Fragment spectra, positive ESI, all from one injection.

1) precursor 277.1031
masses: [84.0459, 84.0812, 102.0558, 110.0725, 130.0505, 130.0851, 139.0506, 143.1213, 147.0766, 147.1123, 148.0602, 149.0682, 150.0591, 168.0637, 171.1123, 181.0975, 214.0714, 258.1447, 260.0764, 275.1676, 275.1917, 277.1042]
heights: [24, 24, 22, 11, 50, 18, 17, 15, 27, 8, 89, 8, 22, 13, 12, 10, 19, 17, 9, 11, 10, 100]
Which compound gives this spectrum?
Tentatively .gamma.-Glutamyl-L-glutamic Acid, NC(CCC(=O)NC(CCC(=O)O)C(=O)O)C(=O)O (C10H16N2O7, [M+H]+). Class: Carboxylic acids and derivatives. (p = 0.56). Elutes at 22 s.
Structure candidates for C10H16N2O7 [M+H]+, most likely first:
.gamma.-Glutamyl-L-glutamic Acid, NC(CCC(=O)NC(CCC(=O)O)C(=O)O)C(=O)O: 0.56
something else: 0.44

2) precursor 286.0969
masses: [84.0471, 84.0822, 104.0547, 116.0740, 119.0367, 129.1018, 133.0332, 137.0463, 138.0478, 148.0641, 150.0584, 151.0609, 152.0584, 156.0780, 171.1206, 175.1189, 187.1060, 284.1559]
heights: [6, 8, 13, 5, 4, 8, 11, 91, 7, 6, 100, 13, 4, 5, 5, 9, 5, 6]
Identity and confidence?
Formula candidates: C10H16N5O3S+ (55% of fragment height). Small ions: 137.0463 C5H5N4O+. Elutes at 24 s.

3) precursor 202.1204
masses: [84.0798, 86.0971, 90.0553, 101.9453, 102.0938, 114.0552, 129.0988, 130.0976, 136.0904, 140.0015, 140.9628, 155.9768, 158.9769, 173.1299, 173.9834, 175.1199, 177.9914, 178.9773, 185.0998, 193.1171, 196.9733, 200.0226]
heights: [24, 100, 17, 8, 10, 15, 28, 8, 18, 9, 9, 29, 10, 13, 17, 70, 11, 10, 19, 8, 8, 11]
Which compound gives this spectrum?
Small ions: 114.0552 C5H8NO2+, 90.0553 C3H8NO2+, 86.0971 C5H12N+. Elutes at 43 s.

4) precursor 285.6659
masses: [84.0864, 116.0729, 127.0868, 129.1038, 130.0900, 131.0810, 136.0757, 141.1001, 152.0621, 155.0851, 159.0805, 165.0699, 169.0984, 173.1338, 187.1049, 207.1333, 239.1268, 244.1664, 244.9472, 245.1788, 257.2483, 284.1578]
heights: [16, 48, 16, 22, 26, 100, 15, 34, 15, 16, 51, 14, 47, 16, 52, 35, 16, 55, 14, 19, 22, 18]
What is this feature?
No annotation. Elutes at 88 s.

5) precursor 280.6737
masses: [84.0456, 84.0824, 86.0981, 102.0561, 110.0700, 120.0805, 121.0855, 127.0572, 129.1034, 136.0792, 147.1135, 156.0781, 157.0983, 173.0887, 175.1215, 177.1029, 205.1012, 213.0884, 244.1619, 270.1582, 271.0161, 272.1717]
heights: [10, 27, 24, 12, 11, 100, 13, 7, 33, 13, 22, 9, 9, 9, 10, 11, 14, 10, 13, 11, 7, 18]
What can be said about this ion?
Unknown. Elutes at 104 s.

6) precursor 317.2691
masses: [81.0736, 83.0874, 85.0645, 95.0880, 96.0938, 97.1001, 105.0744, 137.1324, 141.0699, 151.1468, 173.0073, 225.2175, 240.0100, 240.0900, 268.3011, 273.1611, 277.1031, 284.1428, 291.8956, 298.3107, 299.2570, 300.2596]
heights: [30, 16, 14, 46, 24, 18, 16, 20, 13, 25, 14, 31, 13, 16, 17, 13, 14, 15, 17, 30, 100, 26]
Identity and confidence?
Ion formula C18H37O4+; adduct and structure open. Elutes at 448 s.

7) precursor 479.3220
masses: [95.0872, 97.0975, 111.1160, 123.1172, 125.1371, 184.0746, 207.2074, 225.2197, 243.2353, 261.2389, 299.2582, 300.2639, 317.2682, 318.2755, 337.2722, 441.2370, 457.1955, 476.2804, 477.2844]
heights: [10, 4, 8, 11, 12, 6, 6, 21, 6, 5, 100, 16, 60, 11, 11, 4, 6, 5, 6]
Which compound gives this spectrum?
Ion C24H47O9+, likely [M+H]+ of C24H46O9; structure open. Elutes at 449 s.

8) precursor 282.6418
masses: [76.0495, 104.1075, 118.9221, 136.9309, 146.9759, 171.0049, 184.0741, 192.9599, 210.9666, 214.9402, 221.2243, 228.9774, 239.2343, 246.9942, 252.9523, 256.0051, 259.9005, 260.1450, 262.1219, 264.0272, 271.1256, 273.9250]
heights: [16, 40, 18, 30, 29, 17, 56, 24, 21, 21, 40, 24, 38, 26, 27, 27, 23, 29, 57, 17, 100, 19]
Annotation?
Unknown. Elutes at 484 s.

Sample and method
Source: Mus musculus
Instrument: maXis
Preparation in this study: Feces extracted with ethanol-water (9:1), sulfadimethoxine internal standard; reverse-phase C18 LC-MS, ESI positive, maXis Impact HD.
Sample: health: NASH, obesity, HCC; genotype: wild type; material: feces; extract: ethanol-water (9:1); time: 11 months; method: reverse phase C18, ESI positive, maXis Impact HD; treatment: high-fat diet; strain: C57Bl/6; antibiotics: none
Project: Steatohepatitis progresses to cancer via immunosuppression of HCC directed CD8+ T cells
